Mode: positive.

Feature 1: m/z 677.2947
69.0707; 16 <C5H9+>
81.0705; 18 <C6H9+>
107.0859; 30 <C8H11+>
109.0289; 13 <C6H5O2+>
109.1015; 19 <C8H13+>
125.0966; 18 <C8H13O+>
127.1118; 13 <C8H15O+>
185.0963; 13 <C13H13O+>
213.0545; 34 <C13H9O3+>
213.0907; 48 <C14H13O2+>
227.1065; 19 <C15H15O2+>
229.1218; 43 <C15H17O2+>
231.0650; 20 <C13H11O4+>
255.1014; 36 <C16H15O3+>
435.1456; 16 <C25H23O7+>
477.1915; 13 <C28H29O7+>
505.1851; 16 <C29H29O8+>
523.1962; 28 <C29H31O9+>
561.2091; 24
643.2862; 16
659.2827; 15
677.2946; 100 <precursor>
Which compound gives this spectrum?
C38H45O11+; most likely C38H44O11 as [M+H]+. No structure assigned. Retention time: 4.0 min.

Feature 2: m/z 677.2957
69.0708; 24 <C5H9+>
81.0708; 33 <C6H9+>
107.0861; 29 <C8H11+>
109.1019; 29 <C8H13+>
125.0967; 33 <C8H13O+>
185.0598; 32 <C12H9O2+>
213.0558; 62 <C13H9O3+>
213.0911; 100 <C14H13O2+>
227.1073; 42 <C15H15O2+>
229.1231; 59 <C15H17O2+>
231.0668; 29 <C13H11O4+>
237.0924; 39 <C16H13O2+>
255.1022; 66 <C16H15O3+>
363.0858; 32 <C21H15O6+>
435.1455; 27 <C25H23O7+>
463.1398; 24 <C26H23O8+>
477.1925; 29 <C28H29O7+>
505.1870; 49 <C29H29O8+>
523.1963; 29 <C29H31O9+>
561.2108; 37 <C32H33O9+>
659.2868; 53 <C38H43O10+>
677.2968; 96 <precursor>
Identity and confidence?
C38H45O11+; most likely C38H44O11 as [M+H]+. No structure assigned. Retention time: 4.1 min.

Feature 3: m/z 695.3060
107.0858; 29 <C8H11+>
109.0286; 25 <C6H5O2+>
133.1010; 22 <C10H13+>
147.0804; 20 <C10H11O+>
157.0646; 23 <C11H9O+>
185.0595; 22 <C12H9O2+>
185.0960; 19 <C13H13O+>
205.0854; 19 <C12H13O3+>
213.0547; 62 <C13H9O3+>
213.0905; 100 <C14H13O2+>
227.1065; 36 <C15H15O2+>
229.1219; 60 <C15H17O2+>
231.0647; 42 <C13H11O4+>
237.0905; 25 <C16H13O2+>
255.1009; 62 <C16H15O3+>
419.1117; 19 <C24H19O7+>
477.1902; 37 <C28H29O7+>
505.1865; 58 <C29H29O8+>
523.1970; 43 <C29H31O9+>
631.2878; 26
659.2828; 75
677.2950; 51 <C38H45O11+>
What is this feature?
Tentative composition C38H47O12+. This ion alone may not settle the call. Retention time: 4.1 min.

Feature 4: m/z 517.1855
147.0806; 9 <C10H11O+>
185.0600; 7 <C12H9O2+>
185.0964; 8 <C13H13O+>
201.0552; 8 <C12H9O3+>
213.0549; 8 <C13H9O3+>
213.0908; 22 <C14H13O2+>
217.0854; 14 <C13H13O3+>
227.1065; 11 <C15H15O2+>
229.1223; 18 <C15H17O2+>
237.0903; 12 <C16H13O2+>
243.0652; 73 <C14H11O4+>
255.1012; 19 <C16H15O3+>
333.0757; 9 <C20H13O5+>
350.0782; 8 <C20H14O6+•>
377.0658; 7 <C21H13O7+>
418.1401; 10 <C25H22O6+•>
431.1128; 13 <C25H19O7+>
449.1239; 7 <C25H21O8+>
453.1703; 11 <C29H25O5+>
471.1802; 19 <C29H27O6+>
489.1915; 39 <C29H29O7+>
517.1855; 100 <precursor>
Best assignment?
C30H29O8+; most likely C30H28O8 as [M+H]+. No structure assigned. Retention time: 4.0 min.
Ranked candidates for C30H28O8 [M+H]+: C=C(C)C1Cc2c(oc3c(CC=C(C)C)c4c(c(O)c3c2=O)C=CC(C)(C)O4)C23OC12C(=O)C(O)=CC3=O: 0.11; other: 0.89

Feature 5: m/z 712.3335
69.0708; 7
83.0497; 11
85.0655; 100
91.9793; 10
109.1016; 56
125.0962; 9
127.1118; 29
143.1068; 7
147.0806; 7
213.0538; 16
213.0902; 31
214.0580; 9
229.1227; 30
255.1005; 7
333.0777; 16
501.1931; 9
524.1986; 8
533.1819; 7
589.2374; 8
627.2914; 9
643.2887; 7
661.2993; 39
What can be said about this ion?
Fragments with one fitting formula: 109.1016 C8H13+, 85.0655 C5H9O+, 83.0497 C5H7O+, 69.0708 C5H9+. Retention time: 4.0 min.

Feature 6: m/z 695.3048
85.0654; 14 <C5H9O+>
107.0860; 25 <C8H11+>
109.1016; 13 <C8H13+>
189.0181; 24
205.0868; 20 <C12H13O3+>
213.0542; 28 <C13H9O3+>
213.0914; 37 <C14H13O2+>
227.1068; 33 <C15H15O2+>
229.1227; 52 <C15H17O2+>
231.0658; 22 <C13H11O4+>
253.0854; 27
255.1019; 39 <C16H15O3+>
271.0956; 14 <C14H16NaO4+>
417.1332; 13 <C23H22NaO6+>
435.1434; 34
477.1904; 20
505.1853; 28 <C27H30NaO8+>
523.1939; 26 <C27H32NaO9+>
539.1918; 60
659.2831; 28
677.2933; 27 <C36H46NaO11+>
695.3060; 100 <precursor>
Which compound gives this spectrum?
Tentative composition C36H48NaO12+. Retention time: 4.0 min.

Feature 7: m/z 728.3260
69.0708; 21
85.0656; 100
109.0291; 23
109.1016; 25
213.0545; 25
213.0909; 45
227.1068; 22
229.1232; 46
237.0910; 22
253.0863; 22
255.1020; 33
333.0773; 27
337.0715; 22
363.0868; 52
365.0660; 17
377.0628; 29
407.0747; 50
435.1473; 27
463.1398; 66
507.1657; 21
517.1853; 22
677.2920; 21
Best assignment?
Fragments with one fitting formula: 109.1016 C8H13+, 109.0291 C6H5O2+, 85.0656 C5H9O+, 69.0708 C5H9+. Retention time: 4.1 min.

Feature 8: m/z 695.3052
107.0860; 48 <C8H11+>
109.0287; 26 <C6H5O2+>
109.1016; 34 <C8H13+>
125.0966; 24 <C8H13O+>
189.0184; 23
209.0968; 27 <C15H13O+>
213.0548; 75 <C13H9O3+>
213.0910; 100 <C14H13O2+>
227.1075; 33 <C15H15O2+>
229.1225; 68 <C15H17O2+>
231.0648; 38 <C13H11O4+>
237.0914; 30 <C16H13O2+>
255.1017; 63 <C16H15O3+>
435.1436; 24 <C25H23O7+>
475.1746; 22 <C28H27O7+>
477.1919; 23 <C28H29O7+>
505.1847; 41 <C29H29O8+>
523.1976; 23 <C29H31O9+>
539.1921; 41 <C29H31O10+>
659.2833; 81 <C38H43O10+>
677.2958; 59 <C38H45O11+>
695.3068; 52 <precursor>
Best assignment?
Tentative composition C38H47O12+. This ion alone may not settle the call. Retention time: 4.0 min.

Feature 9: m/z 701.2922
71.9267; 1
248.9042; 1
319.0192; 1
377.0637; 3 <C19H14NaO7+>
378.0718; 4 <C19H15NaO7+•>
379.0802; 1
471.3210; 1
515.1680; 9 <C28H28NaO8+>
516.1788; 1
529.1844; 3
530.1910; 5 <C29H31NaO8+•>
533.1781; 17 <C28H30NaO9+>
534.1865; 4 <C28H31NaO9+•>
549.1730; 4 <C28H30NaO10+>
665.2709; 1
669.2656; 5 <C37H42NaO10+>
683.2834; 17 <C38H44NaO10+>
701.2927; 100 <precursor>
What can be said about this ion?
C38H46NaO11+; most likely C38H46O11 as [M+Na]+. No structure assigned. Likely class: Benzopyrans. This ion alone may not settle the call. Retention time: 4.0 min.

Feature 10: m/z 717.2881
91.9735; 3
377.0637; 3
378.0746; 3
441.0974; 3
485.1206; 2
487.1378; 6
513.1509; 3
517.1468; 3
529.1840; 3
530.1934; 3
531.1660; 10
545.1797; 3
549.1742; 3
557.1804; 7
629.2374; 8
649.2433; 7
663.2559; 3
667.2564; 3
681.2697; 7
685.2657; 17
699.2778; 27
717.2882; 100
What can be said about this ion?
Mass differences fit H2O to 699.2778, CH4O to 685.2657, 2 H2O to 681.2697. Tentative formulas, best first: C38H46NaO12+ 0.74. Top candidate: [M+Na]+ of C38H46O12. Assuming C38H46NaO12+: peaks explained: 699.2778 C38H44NaO11+, 685.2657 C37H42NaO11+, 557.1804 C30H30NaO9+, 517.1468 C27H26NaO9+, 513.1509 C28H26NaO8+, 485.1206 C26H22NaO8+, 441.0974 C24H18NaO7+, 377.0637 C19H14NaO7+. Retention time: 4.1 min.

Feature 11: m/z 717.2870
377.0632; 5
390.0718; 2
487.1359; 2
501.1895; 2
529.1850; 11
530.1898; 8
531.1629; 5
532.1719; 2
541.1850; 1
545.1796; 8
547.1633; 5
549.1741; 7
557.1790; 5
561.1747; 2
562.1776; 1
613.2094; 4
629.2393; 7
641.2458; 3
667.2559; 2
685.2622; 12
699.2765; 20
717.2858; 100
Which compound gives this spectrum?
Mass differences fit H2O to 699.2765, CH4O to 685.2622. Tentative formulas, best first: C38H46NaO12+ 0.69. Top candidate: [M+Na]+ of C38H46O12. Assuming C38H46NaO12+: assigned ions: 699.2765 C38H44NaO11+, 685.2622 C37H42NaO11+, 557.1790 C30H30NaO9+, 547.1633 C30H27O10+, 541.1850 C30H30NaO8+, 531.1629 C28H28NaO9+, 487.1359 C26H24NaO8+, 377.0632 C19H14NaO7+. Retention time: 4.0 min.

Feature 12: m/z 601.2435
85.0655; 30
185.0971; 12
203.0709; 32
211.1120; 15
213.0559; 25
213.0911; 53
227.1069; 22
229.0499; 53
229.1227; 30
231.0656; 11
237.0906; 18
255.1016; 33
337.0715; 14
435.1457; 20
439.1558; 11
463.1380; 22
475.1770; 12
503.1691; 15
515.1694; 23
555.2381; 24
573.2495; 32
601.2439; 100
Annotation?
Mass differences fit CO to 573.2495, CH2O2 to 555.2381. Tentative formulas, best first: C35H37O9+ 0.82. Top candidate: [M+H]+ of C35H36O9. Assuming C35H37O9+: assigned ions: 573.2495 C34H37O8+, 555.2381 C34H35O7+, 515.1694 C30H27O8+, 503.1691 C29H27O8+, 475.1770 C28H27O7+, 463.1380 C26H23O8+, 439.1558 C28H23O5+, 435.1457 C25H23O7+, 337.0715 C19H13O6+, 255.1016 C16H15O3+, 237.0906 C16H13O2+, 231.0656 C13H11O4+, 229.1227 C15H17O2+, 229.0499 C13H9O4+, 227.1069 C15H15O2+, 213.0911 C14H13O2+, 213.0559 C13H9O3+, 211.1120 C15H15O+, 203.0709 C12H11O3+, 185.0971 C13H13O+, 85.0655 C5H9O+. Retention time: 4.1 min.

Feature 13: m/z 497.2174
69.0707; 9 <C5H9+>
97.0656; 9 <C6H9O+>
165.0185; 13 <C8H5O4+>
241.0500; 31 <C14H9O4+>
241.1231; 9 <C16H17O2+>
255.0652; 5 <C15H11O4+>
283.0971; 23 <C17H15O4+>
297.1138; 10 <C18H17O4+>
309.0772; 7 <C18H13O5+>
309.1123; 8 <C19H17O4+>
319.0976; 9 <C20H15O4+>
323.1256; 5
325.1431; 7 <C20H21O4+>
337.1086; 10 <C20H17O5+>
339.0878; 7 <C19H15O6+>
339.1613; 14 <C21H23O4+>
361.1441; 11 <C23H21O4+>
367.1548; 8 <C22H23O5+>
379.1547; 25 <C23H23O5+>
407.1490; 23 <C24H23O6+>
435.2169; 100 <C27H31O5+>
463.2120; 76
Best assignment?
Tentative composition C28H33O8+. Retention time: 4.1 min.

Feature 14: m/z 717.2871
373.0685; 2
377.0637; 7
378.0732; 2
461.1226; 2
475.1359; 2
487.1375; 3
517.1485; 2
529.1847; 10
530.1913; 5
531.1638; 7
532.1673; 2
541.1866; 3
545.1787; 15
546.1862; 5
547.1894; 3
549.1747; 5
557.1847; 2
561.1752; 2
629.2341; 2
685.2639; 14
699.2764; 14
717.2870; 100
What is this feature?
Mass differences fit H2O to 699.2764, CH4O to 685.2639. Tentative formulas, best first: C35H45N2O14+ 0.33. Retention time: 4.0 min.

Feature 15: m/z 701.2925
306.0144; 1
377.0628; 4
378.0725; 4
379.0804; 1
444.1196; 1
479.1369; 1 <C26H23O9+>
497.1604; 1 <C28H26NaO7+>
515.1675; 5 <C28H28NaO8+>
516.1742; 1
517.1462; 2 <C27H26NaO9+>
529.1829; 5 <C29H30NaO8+>
530.1895; 8 <C29H31NaO8+•>
531.1628; 4 <C28H28NaO9+>
533.1791; 18
534.1874; 3
545.1804; 3
549.1717; 4 <C28H30NaO10+>
613.2427; 1
665.2757; 2
669.2642; 4
683.2836; 13 <C38H44NaO10+>
701.2924; 100 <precursor>
Best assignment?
C38H46NaO11+; most likely C38H46O11 as [M+Na]+. No structure assigned. Likely class: Benzopyrans. This ion alone may not settle the call. Retention time: 4.0 min.

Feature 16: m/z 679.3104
107.0859; 25 <C8H11+>
109.1015; 35 <C8H13+>
133.1015; 17 <C10H13+>
205.0859; 18 <C12H13O3+>
213.0559; 39 <C13H9O3+>
213.0910; 56 <C14H13O2+>
227.1069; 20 <C15H15O2+>
229.1223; 52 <C15H17O2+>
231.0655; 34 <C13H11O4+>
255.1011; 36 <C16H15O3+>
351.1592; 21 <C22H23O4+>
459.1810; 24 <C28H27O6+>
477.1926; 28 <C28H29O7+>
505.1831; 52
523.1953; 44 <C29H31O9+>
575.2271; 19 <C33H35O9+>
597.2806; 19
615.2925; 28
625.2789; 34 <C38H41O8+>
643.2900; 100 <C38H43O9+>
661.3010; 77 <C38H45O10+>
679.3101; 44 <precursor>
Annotation?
C38H47O11+; most likely C38H46O11 as [M+H]+. No structure assigned. Likely class: Benzopyrans. Retention time: 4.0 min.
Ranked candidates for C38H46O11 [M+H]+: CC(=CCC12OC(C)(C)C3CC(C=C4C(=O)c5c(O)c6c(c(CC(O)C(C)(C)O)c5OC431)OC(C)(CC=CC(C)(C)O)C=C6)C2=O)OC=O: 0.19; other: 0.81

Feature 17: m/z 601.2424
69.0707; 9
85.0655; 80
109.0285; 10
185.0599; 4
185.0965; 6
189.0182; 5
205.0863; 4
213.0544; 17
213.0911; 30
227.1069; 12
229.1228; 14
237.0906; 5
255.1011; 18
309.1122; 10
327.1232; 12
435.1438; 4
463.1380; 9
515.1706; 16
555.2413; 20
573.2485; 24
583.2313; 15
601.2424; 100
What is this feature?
Mass differences fit H2O to 583.2313, CO to 573.2485. Tentative formulas, best first: C35H37O9+ 0.73. Top candidate: [M+H]+ of C35H36O9. Assuming C35H37O9+: assigned ions: 583.2313 C35H35O8+, 573.2485 C34H37O8+, 555.2413 C34H35O7+, 515.1706 C30H27O8+, 463.1380 C26H23O8+, 435.1438 C25H23O7+, 327.1232 C19H19O5+, 309.1122 C19H17O4+, 255.1011 C16H15O3+, 237.0906 C16H13O2+, 229.1228 C15H17O2+, 227.1069 C15H15O2+, 213.0911 C14H13O2+, 213.0544 C13H9O3+, 205.0863 C12H13O3+, 185.0965 C13H13O+, 185.0599 C12H9O2+, 109.0285 C6H5O2+, 85.0655 C5H9O+, 69.0707 C5H9+. Retention time: 4.0 min.

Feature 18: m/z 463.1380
163.0390; 15 <C9H7O3+>
175.0392; 11 <C10H7O3+>
187.0756; 7 <C12H11O2+>
189.0181; 51
191.0337; 9 <C10H7O4+>
207.0280; 20
209.0963; 13 <C15H13O+>
211.1115; 8 <C15H15O+>
213.0552; 16 <C13H9O3+>
213.0906; 20 <C14H13O2+>
227.1065; 13 <C15H15O2+>
229.1218; 41 <C15H17O2+>
237.0908; 21 <C16H13O2+>
255.1000; 13
357.0752; 8 <C22H13O5+>
371.1271; 20 <C24H19O4+>
377.0652; 40 <C21H13O7+>
399.1213; 42
417.1334; 24 <C25H21O6+>
435.1439; 100 <C25H23O7+>
435.2144; 10
463.1383; 50 <precursor>
What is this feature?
Tentative composition C26H23O8+. Retention time: 4.0 min.

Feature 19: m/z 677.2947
107.0860; 15 <C8H11+>
109.1016; 13 <C8H13+>
125.0961; 11 <C8H13O+>
185.0593; 13 <C12H9O2+>
189.0185; 10
213.0553; 33 <C13H9O3+>
213.0910; 45 <C14H13O2+>
227.1070; 14 <C15H15O2+>
229.1224; 41 <C15H17O2+>
231.0651; 15 <C13H11O4+>
237.0911; 17 <C16H13O2+>
245.1172; 10 <C15H17O3+>
255.1010; 38 <C16H15O3+>
377.0657; 14 <C21H13O7+>
419.1123; 10 <C24H19O7+>
435.1472; 11 <C25H23O7+>
477.1908; 15 <C28H29O7+>
505.1859; 31 <C29H29O8+>
523.1965; 23 <C29H31O9+>
539.1915; 31 <C29H31O10+>
659.2852; 39 <C38H43O10+>
677.2949; 100 <precursor>
Best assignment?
Tentative composition C38H45O11+. Retention time: 4.0 min.

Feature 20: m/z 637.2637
85.0655; 19 <C5H9O+>
109.1016; 46 <C8H13+>
127.1119; 23 <C8H15O+>
189.0182; 49
213.0556; 30 <C13H9O3+>
213.0908; 54 <C14H13O2+>
229.1223; 55 <C15H17O2+>
237.0903; 24
255.1014; 41 <C16H15O3+>
333.0760; 43
349.0707; 34
377.0652; 95 <C19H14NaO7+>
399.1238; 33
417.1352; 48
435.1463; 64 <C25H23O7+>
463.1382; 33 <C24H24NaO8+>
475.1330; 60
533.2130; 21 <C29H34NaO8+>
539.1912; 93
561.2108; 19
619.2562; 36 <C33H40NaO10+>
637.2642; 100 <precursor>
Which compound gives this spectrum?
Tentative composition C33H42NaO11+. This ion alone may not settle the call. Retention time: 4.0 min.

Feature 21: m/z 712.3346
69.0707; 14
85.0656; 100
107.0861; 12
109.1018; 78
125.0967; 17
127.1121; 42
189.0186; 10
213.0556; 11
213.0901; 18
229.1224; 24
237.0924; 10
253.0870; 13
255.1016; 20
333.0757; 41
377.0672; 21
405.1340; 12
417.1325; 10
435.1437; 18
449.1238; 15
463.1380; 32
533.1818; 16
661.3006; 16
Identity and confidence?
Fragments with one fitting formula: 125.0967 C8H13O+, 109.1018 C8H13+, 107.0861 C8H11+, 85.0656 C5H9O+, 69.0707 C5H9+. Tentative formulas, best first: C38H50NO12+ 0.37. Retention time: 4.1 min.

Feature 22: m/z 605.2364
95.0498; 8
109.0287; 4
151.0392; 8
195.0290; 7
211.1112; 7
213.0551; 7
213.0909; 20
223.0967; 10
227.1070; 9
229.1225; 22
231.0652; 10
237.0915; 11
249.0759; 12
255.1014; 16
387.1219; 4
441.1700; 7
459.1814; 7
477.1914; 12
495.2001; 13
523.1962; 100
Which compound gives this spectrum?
Fragments with one fitting formula: 95.0498 C6H7O+. Tentative formulas, best first: C27H42O13P+ 0.19; C34H37O10+ 0.09. Retention time: 4.0 min.

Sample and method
Organism: Garcinia hanburyi
Mass spectrometer: Q Exactive
This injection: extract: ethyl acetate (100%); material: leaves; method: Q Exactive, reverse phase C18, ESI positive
Title: sdiv ecometabolomics toydataset
Tags: ecometabolomics
